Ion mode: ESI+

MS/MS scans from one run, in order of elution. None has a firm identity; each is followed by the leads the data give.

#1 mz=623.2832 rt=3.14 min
188.0706 999 C11H10NO2+
136.0758 988 C8H10NO+
146.0600 800 C9H8NO+
86.0965 750 C5H12N+
273.1229 621 C15H17N2O3+
205.0971 410 C11H13N2O2+
72.0811 325 C4H10N+
70.0655 287 C4H8N+
159.0915 239 C10H11N2+
129.1020 174 C6H13N2O+
301.1183 163
120.0809 161 C8H10N+
74.0604 153 C3H8NO+
306.1439 149
356.1588 135
84.0809 132 C5H10N+
245.1290 125 C14H17N2O2+
84.0445 67 C4H6NO+
131.1179 65 C6H15N2O+
130.0650 64 C9H8N+
110.0716 60 C5H8N3+
130.0859 57 C6H12NO2+
318.1458 56 C16H20N3O4+
127.0865 42 C6H11N2O+
Result: Tentative composition C31H39N6O8+. Confidence 0.76.

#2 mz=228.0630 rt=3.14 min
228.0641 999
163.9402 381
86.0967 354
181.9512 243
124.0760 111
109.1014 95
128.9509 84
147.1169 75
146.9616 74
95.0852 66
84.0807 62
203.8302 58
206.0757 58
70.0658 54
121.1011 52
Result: Reads as inorganic or metal-containing ion. A better scan would help confirm this. Confidence 0.78.

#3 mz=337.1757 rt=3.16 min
164.0708 999 C9H10NO2+
182.0813 841 C9H12NO3+
136.0757 119 C8H10NO+
124.0758 96 C7H10NO+
183.0848 49
165.0748 48
86.0966 46 C5H12N+
Result: Likely formula C17H24N2O5 ([M+H]+, ion C17H25N2O5+). This ion alone may not settle the call. Confidence 0.73.

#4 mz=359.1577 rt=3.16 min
86.0965 999 C5H12N+
359.1582 596 C17H24N2NaO5+ (precursor)
199.1806 453
204.0631 225 C9H11NNaO3+
227.1758 130
200.1840 91
87.0999 79
206.0424 45 C8H9NNaO4+
245.1862 42
Result: Likely formula C17H24N2O5 ([M+Na]+, ion C17H24N2NaO5+). Confidence 0.78.

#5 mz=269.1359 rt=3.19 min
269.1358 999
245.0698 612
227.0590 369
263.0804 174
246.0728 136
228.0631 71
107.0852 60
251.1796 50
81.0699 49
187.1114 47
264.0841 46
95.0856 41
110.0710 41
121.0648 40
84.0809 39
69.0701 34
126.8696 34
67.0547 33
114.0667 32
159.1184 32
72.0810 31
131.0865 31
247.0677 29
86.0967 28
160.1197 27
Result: Tentative composition C12H22NaO5+. This ion alone may not settle the call. Some main peaks are unassigned, so the spectrum may be mixed.

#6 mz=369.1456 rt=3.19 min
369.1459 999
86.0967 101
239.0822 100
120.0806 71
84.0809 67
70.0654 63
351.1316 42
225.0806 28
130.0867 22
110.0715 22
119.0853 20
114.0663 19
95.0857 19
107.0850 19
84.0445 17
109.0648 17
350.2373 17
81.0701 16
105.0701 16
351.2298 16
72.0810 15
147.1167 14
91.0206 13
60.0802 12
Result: Tentative composition C21H17N6O+. A better scan would help confirm this.

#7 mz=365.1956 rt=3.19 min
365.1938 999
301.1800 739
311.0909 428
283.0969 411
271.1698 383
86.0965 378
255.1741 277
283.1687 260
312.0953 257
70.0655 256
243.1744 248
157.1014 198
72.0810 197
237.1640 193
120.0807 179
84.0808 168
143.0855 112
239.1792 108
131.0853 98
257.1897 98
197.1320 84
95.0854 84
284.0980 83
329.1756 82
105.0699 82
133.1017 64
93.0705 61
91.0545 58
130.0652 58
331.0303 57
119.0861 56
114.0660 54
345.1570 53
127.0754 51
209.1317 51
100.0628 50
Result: Precursor loses 2 H2O to 329.1756, CH2O2 + H2O to 301.1800. Small ions: 157.1014 C12H13+, 143.0855 C11H11+, 133.1017 C10H13+, 131.0853 C10H11+, 130.0652 C9H8N+, 120.0807 C8H10N+, 119.0861 C9H11+, 114.0660 C4H8N3O+, 105.0699 C8H9+, 95.0854 C7H11+, 93.0705 C7H9+, 91.0545 C7H7+, 86.0965 C5H12N+, 84.0808 C5H10N+, 72.0810 C4H10N+, 70.0655 C4H8N+. Often a marker: 120.0807 (phenylalanine immonium), 86.0965 (leucine or isoleucine immonium), 84.0808 (lysine or pipecolate immonium); isomers are possible.

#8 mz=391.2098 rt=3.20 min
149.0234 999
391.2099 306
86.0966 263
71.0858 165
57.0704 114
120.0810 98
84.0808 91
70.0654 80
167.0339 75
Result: Small ions: 120.0810 C8H10N+, 86.0966 C5H12N+, 84.0808 C5H10N+, 71.0858 C5H11+, 70.0654 C4H8N+, 57.0704 C4H9+. Often a marker: 86.0966 (leucine or isoleucine immonium); isomers are possible.
